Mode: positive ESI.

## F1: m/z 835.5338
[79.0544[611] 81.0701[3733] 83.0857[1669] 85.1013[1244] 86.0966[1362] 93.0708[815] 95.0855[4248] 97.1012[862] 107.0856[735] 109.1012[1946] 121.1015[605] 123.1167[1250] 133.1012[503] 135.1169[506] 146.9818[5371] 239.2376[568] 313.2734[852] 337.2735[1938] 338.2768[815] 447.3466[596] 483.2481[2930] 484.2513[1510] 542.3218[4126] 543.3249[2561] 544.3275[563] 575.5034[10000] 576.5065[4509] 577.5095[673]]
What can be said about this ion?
By mass alone: 135.1169 C10H15+, 133.1012 C10H13+, 123.1167 C9H15+, 121.1015 C9H13+, 109.1012 C8H13+, 107.0856 C8H11+, 97.1012 C7H13+, 95.0855 C7H11+, 86.0966 C5H12N+, 85.1013 C6H13+, 83.0857 C6H11+, 81.0701 C6H9+, 79.0544 C6H7+. Formula: undetermined. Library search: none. Observed at 300 s.

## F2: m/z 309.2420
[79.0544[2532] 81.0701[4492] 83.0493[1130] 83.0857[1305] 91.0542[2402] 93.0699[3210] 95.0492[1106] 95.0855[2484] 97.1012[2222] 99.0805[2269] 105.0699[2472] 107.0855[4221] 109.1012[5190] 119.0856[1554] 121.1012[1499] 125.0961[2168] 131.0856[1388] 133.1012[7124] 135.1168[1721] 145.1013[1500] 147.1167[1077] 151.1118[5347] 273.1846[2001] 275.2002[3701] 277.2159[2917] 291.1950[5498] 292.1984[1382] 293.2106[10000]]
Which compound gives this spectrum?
C19H33O3+; most likely C19H32O3 as [M+H]+. No structure assigned. (p = 0.84). Observed at 300 s.
Annotated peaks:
79.0544: C6H7+
81.0701: C6H9+
83.0493: C5H7O+
83.0857: C6H11+
91.0542: C7H7+
93.0699: C7H9+
95.0492: C6H7O+
95.0855: C7H11+
97.1012: C7H13+
99.0805: C6H11O+
105.0699: C8H9+
107.0855: C8H11+
109.1012: C8H13+
119.0856: C9H11+
121.1012: C9H13+
125.0961: C8H13O+
131.0856: C10H11+
133.1012: C10H13+
135.1168: C10H15+
145.1013: C11H13+
147.1167: C11H15+
151.1118: C10H15O+
275.2002: C18H27O2+ loss of CH6O
277.2159: C18H29O2+ loss of CH4O
293.2106: C18H29O3+ loss of CH4

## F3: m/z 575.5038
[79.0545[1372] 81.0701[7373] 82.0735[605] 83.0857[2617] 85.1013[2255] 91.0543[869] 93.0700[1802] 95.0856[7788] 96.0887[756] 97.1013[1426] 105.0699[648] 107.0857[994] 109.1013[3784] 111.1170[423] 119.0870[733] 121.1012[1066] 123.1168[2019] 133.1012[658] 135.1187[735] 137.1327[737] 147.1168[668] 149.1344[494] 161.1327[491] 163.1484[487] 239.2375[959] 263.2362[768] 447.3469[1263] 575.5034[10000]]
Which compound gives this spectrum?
Best ion formula, uncertain: C37H67O4+. This scan alone may not settle the call. (p = 0.78). Observed at 302 s.
Annotated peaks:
79.0545: C6H7+
81.0701: C6H9+
83.0857: C6H11+
85.1013: C6H13+
91.0543: C7H7+
93.0700: C7H9+
95.0856: C7H11+
97.1013: C7H13+
105.0699: C8H9+
107.0857: C8H11+
109.1013: C8H13+
111.1170: C8H15+
121.1012: C9H13+
123.1168: C9H15+
133.1012: C10H13+
137.1327: C10H17+
147.1168: C11H15+
161.1327: C12H17+
163.1484: C12H19+
239.2375: C16H31O+
263.2362: C18H31O+
447.3469: C28H47O4+
575.5034: C37H67O4+ (precursor)

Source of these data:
Sample origin: Zea mays
Mass spectrometer: Q-Exactive
Preparation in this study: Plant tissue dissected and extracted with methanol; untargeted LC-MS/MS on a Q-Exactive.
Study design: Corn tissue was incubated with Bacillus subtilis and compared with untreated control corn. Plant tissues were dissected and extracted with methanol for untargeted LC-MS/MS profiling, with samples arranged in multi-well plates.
Treatment: untreated control
Material: corn plant tissue
Extract: methanol
Project: Corn-Bacillus Interaction V
Repository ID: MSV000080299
